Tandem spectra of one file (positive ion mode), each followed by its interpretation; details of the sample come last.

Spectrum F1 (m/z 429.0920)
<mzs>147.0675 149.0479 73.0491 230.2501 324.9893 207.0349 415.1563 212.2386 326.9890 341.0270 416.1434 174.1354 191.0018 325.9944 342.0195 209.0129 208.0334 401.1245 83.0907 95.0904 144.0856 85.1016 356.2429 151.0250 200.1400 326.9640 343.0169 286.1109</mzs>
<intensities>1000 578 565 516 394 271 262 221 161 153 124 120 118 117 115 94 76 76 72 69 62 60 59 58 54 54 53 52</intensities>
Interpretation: Reads as siloxane background ion. Retention 13.4 min.

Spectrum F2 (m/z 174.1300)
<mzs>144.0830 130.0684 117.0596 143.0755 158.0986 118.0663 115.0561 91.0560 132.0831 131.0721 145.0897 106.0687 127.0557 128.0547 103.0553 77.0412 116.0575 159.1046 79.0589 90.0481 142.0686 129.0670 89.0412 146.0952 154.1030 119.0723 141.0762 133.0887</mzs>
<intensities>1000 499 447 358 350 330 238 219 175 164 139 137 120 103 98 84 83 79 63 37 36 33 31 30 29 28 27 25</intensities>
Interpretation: Mass differences fit C3H6 to 132.0831, C4H8 to 118.0663, C3H9N to 115.0561. By mass alone: 118.0663 C8H8N+, 103.0553 C8H7+. Retention 13.4 min.

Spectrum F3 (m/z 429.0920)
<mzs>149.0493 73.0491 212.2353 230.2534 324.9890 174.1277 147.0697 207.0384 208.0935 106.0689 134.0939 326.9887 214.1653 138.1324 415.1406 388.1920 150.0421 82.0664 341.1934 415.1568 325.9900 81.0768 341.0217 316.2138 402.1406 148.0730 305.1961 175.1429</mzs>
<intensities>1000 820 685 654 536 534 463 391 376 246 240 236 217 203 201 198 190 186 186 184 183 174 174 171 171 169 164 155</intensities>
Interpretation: Reads as siloxane background ion. This scan alone may not settle the call. Retention 13.4 min.

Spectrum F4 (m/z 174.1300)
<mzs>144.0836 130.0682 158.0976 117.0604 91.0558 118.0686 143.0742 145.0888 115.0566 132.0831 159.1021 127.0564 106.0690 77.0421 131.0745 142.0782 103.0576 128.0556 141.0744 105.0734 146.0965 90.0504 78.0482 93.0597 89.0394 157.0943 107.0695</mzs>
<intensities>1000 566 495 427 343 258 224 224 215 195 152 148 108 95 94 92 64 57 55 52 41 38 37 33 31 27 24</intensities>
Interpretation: Mass differences fit C3H6 to 132.0831, C3H9N to 115.0566. By mass alone: 158.0976 C11H12N+. Retention 13.4 min.

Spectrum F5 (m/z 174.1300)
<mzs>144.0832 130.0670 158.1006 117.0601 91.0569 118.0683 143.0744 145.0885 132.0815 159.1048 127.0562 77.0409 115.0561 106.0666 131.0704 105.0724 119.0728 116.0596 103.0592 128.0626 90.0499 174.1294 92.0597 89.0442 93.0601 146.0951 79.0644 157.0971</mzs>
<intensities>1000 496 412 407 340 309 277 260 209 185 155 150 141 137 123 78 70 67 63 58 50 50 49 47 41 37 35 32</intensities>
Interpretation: Mass differences fit C3H6 to 132.0815, C3H9N to 115.0561, C5H8 to 106.0666. By mass alone: 132.0815 C9H10N+, 106.0666 C7H8N+. Retention 13.4 min.

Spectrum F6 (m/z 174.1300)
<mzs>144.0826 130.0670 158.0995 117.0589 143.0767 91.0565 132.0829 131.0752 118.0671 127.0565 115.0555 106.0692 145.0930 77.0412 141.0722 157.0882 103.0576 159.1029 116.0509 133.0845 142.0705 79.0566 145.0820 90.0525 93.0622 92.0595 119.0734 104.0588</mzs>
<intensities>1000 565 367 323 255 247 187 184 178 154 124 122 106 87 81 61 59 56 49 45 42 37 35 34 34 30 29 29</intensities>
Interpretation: Mass differences fit C3H6 to 132.0829, C4H8 to 118.0671, C3H9N to 115.0555. By mass alone: 144.0826 C10H10N+, 115.0555 C9H7+. Retention 13.4 min.

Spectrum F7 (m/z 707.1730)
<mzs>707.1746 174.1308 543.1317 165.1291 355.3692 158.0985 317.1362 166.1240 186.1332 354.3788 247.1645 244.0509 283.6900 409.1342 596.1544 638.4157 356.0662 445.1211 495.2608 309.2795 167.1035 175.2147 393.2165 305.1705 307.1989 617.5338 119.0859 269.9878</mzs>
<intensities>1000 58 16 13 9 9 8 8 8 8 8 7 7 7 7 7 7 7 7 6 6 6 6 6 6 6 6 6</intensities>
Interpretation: By mass alone: 166.1240 C10H16NO+, 165.1291 C11H17O+, 119.0859 C9H11+. Retention 13.5 min.

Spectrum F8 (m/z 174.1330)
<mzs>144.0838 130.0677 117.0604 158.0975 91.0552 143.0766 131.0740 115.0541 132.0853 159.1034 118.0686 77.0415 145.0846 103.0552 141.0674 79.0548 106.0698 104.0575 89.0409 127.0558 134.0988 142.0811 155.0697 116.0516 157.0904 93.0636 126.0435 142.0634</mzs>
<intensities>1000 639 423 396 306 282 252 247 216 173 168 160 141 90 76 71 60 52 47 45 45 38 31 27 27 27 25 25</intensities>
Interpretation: Mass differences fit C3H6 to 132.0853. Retention 13.5 min.

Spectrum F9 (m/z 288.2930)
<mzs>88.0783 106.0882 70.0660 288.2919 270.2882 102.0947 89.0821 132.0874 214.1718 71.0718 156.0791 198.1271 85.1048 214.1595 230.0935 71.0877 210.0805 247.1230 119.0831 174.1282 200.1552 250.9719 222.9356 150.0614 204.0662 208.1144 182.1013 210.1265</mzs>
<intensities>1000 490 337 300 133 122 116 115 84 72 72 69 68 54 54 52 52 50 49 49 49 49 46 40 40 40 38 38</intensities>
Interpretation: Best ion formula, uncertain: C17H38NO2+. Some main peaks are unassigned, so the spectrum may be mixed. Retention 13.5 min.

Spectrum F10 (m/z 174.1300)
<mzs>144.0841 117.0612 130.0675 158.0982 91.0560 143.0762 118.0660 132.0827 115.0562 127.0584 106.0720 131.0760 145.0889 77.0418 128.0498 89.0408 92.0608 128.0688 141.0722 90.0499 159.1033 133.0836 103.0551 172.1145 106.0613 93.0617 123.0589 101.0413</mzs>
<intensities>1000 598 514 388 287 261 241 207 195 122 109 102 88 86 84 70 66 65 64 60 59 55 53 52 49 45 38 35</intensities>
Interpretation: Mass differences fit C3H6 to 132.0827, C3H9N to 115.0562. By mass alone: 158.0982 C11H12N+, 103.0551 C8H7+. Retention 13.5 min.

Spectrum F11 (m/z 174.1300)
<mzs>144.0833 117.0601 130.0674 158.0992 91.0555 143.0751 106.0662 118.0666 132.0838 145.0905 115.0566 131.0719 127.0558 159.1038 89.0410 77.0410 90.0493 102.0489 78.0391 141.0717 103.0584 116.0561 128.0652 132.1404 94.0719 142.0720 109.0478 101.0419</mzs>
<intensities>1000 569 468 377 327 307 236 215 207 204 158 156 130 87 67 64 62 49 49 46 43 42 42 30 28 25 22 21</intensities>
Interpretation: Mass differences fit C3H6 to 132.0838, C4H8 to 118.0666, C3H9N to 115.0566, C5H8 to 106.0662. By mass alone: 118.0666 C8H8N+, 106.0662 C7H8N+, 91.0555 C7H7+. Retention 13.5 min.

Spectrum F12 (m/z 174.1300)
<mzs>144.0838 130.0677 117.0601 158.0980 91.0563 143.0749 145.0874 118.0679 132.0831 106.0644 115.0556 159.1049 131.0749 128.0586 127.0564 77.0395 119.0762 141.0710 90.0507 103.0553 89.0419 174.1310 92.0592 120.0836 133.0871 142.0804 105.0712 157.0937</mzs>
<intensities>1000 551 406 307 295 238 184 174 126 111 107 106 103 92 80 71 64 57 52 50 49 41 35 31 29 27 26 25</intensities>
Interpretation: Mass differences fit C3H6 to 132.0831, C4H8 to 118.0679, C3H9N to 115.0556. By mass alone: 158.0980 C11H12N+, 115.0556 C9H7+, 77.0395 C6H5+. Retention 13.6 min.

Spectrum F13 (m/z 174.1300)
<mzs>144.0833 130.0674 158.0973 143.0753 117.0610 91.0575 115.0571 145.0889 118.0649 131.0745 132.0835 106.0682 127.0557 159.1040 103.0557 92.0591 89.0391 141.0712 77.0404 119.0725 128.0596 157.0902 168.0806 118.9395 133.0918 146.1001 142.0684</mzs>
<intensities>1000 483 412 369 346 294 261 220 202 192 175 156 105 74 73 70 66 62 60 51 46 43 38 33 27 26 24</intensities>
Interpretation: Mass differences fit C3H6 to 132.0835. By mass alone: 158.0973 C11H12N+, 103.0557 C8H7+, 89.0391 C7H5+. Retention 13.6 min.

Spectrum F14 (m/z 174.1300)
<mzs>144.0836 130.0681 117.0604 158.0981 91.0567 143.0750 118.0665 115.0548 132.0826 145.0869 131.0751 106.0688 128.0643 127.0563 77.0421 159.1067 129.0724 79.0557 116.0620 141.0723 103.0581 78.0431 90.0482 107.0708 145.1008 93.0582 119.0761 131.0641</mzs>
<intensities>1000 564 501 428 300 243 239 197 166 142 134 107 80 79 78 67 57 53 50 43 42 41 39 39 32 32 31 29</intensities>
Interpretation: Mass differences fit C3H6 to 132.0826, C3H9N to 115.0548. By mass alone: 158.0981 C11H12N+, 115.0548 C9H7+. Retention 13.6 min.

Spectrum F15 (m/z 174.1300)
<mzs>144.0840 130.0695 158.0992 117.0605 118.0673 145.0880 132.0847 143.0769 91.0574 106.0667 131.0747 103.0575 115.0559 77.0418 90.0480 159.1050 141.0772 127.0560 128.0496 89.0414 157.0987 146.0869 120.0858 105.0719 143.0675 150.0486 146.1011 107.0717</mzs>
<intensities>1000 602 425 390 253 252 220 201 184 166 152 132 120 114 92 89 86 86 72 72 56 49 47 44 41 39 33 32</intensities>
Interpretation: Mass differences fit C4H8 to 118.0673, C3H9N to 115.0559, C5H8 to 106.0667. Retention 13.6 min.

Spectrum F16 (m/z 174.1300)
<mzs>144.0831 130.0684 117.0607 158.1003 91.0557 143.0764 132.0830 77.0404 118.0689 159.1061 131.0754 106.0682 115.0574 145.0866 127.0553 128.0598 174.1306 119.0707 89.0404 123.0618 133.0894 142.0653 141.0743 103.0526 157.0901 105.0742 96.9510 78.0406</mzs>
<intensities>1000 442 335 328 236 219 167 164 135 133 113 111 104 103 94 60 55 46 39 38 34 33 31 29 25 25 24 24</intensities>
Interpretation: Mass differences fit C3H6 to 132.0830. Retention 13.6 min.

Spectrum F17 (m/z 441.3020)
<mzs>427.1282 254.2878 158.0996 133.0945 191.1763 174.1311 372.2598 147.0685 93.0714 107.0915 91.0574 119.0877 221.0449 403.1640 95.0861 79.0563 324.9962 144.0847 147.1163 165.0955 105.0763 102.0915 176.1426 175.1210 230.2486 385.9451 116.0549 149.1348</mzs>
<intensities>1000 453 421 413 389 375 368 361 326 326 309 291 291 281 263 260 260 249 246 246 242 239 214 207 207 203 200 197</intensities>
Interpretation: By mass alone: 95.0861 C7H11+. Retention 13.6 min.

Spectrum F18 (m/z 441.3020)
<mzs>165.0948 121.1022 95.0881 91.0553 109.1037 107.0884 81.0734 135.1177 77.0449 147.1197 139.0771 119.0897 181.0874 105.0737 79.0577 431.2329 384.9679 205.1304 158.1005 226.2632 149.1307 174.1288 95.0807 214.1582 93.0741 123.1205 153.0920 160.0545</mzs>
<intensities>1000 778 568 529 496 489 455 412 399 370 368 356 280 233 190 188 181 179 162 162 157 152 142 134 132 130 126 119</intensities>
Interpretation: Best ion formula, uncertain: C28H41O4+. This spectrum alone may not be enough to confirm it. Some main peaks are unassigned, so the spectrum may be mixed. Retention 13.7 min.

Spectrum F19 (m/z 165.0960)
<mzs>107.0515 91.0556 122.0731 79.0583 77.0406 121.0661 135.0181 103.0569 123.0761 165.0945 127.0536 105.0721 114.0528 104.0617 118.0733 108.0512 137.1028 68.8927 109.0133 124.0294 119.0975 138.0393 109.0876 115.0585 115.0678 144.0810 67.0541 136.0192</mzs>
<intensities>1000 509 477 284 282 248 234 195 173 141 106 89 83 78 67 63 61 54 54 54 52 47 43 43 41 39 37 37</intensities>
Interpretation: Unassigned. Retention 13.7 min.

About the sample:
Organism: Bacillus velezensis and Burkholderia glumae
Acquired on: Xevo G2 Q-Tof
Preparation in this study: Extracts from agar cultures analysed by LC-MS on a Xevo G2 Q-Tof, centroid data; three injections per sample.
Treatment: co-culture with B. glumae
Setting: co-culture zone, pathogen side
Study: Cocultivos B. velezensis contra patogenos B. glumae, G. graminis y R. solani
